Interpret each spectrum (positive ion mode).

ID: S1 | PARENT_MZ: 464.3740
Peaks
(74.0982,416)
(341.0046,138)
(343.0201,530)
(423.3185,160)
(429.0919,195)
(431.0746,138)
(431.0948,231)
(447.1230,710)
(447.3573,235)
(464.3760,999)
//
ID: Ion formula probably C28H50NO4+. A better scan would help confirm this. Some main peaks are unassigned, so the spectrum may be mixed. Retention time: 3.8 min.

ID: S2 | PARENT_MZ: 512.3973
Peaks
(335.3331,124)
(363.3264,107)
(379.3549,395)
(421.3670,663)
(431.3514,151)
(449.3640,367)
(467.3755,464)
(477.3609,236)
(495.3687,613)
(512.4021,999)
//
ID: Mass differences fit NH3 to 495.3687, H2O + NH3 to 477.3609, CH3NO to 467.3755. Tentative formulas, best first: C28H55N3O3P+, score 0.10. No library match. Retention time: 3.8 min.

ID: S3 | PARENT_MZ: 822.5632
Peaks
(184.0730,240) = C5H15NO4P+
(804.5530,839) = C46H79NO8P+ (loss of H2O)
(822.5630,999) = C46H81NO9P+ precursor
//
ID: Likely the lipid PC 38:6;O (C46H80NO9P, [M+H]+). Retention time: 3.9 min.

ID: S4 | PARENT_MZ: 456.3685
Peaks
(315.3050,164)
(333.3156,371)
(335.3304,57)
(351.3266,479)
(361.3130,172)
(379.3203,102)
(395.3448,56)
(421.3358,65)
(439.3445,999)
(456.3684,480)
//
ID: Ion formula C26H50NO5+; adduct and structure open. A better scan would help confirm this. Retention time: 4.0 min.

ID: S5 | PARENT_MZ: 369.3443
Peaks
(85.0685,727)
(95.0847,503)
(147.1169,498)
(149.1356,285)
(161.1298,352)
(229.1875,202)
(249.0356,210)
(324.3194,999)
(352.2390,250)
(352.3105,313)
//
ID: Small ions: 147.1169 C11H15+, 95.0847 C7H11+. Formula: undetermined. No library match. Retention time: 4.0 min.

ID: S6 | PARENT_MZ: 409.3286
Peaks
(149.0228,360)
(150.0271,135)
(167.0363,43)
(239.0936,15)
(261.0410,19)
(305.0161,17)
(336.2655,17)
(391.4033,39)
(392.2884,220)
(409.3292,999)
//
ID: Ion formula probably C23H46NaO4+. Another ion of the same compound would help confirm this. Retention time: 4.0 min.

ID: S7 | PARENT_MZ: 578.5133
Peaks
(279.2318,38)
(280.2329,35)
(449.3621,43) = C28H49O4+
(525.4619,84)
(543.4785,309) = C36H63O3+ (loss of H2O + NH3)
(561.4881,999) = C36H65O4+ (loss of NH3)
(578.5153,432) = C36H68NO4+ precursor
//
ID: C36H68NO4+; most likely C36H64O4 as [M+NH4]+. No structure assigned. Likely class: Fatty Acyls. Retention time: 4.1 min.
Candidates for C36H64O4 [M+NH4]+, with the chance of each: CCCCCCC1C=CC(CCCCCCCC(=O)O)C(C=CCCCCCCCC(=O)O)C1CCCCCC: 30% | CCCCCC=CCC1C(CCCCCC)C=CC(CCCCCCCC(=O)O)C1CCCCCCCC(=O)O: 13% | CCCCCC1C=CC(CCCCCCCCC(=O)O)C(C=CCCCCCCCCC(=O)O)C1CCCCC: 9% | none of these: 48%

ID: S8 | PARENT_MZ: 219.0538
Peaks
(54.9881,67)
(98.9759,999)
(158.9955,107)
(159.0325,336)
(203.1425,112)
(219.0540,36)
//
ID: Likely metal adduct ion. Retention time: 4.1 min.

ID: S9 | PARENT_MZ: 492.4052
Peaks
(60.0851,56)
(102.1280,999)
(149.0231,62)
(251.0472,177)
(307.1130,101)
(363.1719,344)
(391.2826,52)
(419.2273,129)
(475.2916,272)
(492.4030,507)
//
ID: Ion formula probably C28H55NNaO4+. Another ion of the same compound would help confirm this. Retention time: 4.2 min.

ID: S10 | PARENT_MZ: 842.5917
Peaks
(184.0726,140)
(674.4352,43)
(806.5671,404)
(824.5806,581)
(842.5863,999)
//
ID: Mass differences fit H2O to 824.5806, 2 H2O to 806.5671. Formula: undetermined. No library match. Retention time: 4.2 min.

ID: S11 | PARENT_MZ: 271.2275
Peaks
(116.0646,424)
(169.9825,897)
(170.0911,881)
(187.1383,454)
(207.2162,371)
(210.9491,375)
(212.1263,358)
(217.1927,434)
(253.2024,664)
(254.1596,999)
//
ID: Ion formula probably C16H31O3+. This spectrum alone may not be enough to confirm it. Retention time: 4.3 min.

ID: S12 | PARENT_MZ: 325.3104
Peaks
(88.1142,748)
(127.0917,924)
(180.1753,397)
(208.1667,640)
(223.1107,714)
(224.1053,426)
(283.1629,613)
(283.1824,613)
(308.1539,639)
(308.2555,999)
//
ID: Ion formula probably C21H41O2+. A better scan would help confirm this. Retention time: 4.3 min.

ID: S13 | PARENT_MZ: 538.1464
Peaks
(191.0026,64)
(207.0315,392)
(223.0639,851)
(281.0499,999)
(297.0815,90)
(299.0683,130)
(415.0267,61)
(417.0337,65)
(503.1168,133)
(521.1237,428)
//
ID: Likely siloxane background ion. Retention time: 4.4 min.

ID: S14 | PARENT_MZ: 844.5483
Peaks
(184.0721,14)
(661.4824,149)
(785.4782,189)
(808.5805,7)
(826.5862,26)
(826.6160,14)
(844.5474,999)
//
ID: Ion formula probably C46H80NNaO9P+. Another ion of the same compound would help confirm this. Retention time: 4.5 min.

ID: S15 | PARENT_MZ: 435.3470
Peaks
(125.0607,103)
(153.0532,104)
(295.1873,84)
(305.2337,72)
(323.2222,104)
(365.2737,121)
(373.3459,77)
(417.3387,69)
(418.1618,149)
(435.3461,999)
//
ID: Ion formula probably C27H47O4+. A better scan would help confirm this. Retention time: 4.5 min.

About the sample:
Study organism: Homo sapiens
Study design: Obese subfertile women underwent a very low energy diet with liquid meal replacement or standard dietary counseling and education. Plasma was profiled before and after the intervention to assess metabolic effects of weight reduction.
Data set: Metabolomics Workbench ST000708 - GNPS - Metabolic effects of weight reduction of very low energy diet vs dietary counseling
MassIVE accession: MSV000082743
